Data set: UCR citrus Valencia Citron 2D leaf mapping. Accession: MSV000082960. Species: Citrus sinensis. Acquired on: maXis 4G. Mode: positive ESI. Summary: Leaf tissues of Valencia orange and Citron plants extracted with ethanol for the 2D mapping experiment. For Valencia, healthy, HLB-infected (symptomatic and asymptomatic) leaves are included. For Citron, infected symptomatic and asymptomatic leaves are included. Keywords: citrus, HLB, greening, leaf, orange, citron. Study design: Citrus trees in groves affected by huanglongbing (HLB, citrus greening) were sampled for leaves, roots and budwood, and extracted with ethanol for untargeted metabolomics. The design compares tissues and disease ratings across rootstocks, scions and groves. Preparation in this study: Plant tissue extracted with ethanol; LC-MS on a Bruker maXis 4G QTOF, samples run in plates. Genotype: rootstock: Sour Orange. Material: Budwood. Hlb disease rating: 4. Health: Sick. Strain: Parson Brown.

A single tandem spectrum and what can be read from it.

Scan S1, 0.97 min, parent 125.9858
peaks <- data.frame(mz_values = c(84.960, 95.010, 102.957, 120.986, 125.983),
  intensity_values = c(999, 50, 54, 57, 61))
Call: Probably not a sample metabolite as such: calcium adduct ion, CaC3H4NO2+. This scan alone may not settle the call. Estimated probability 0.87.
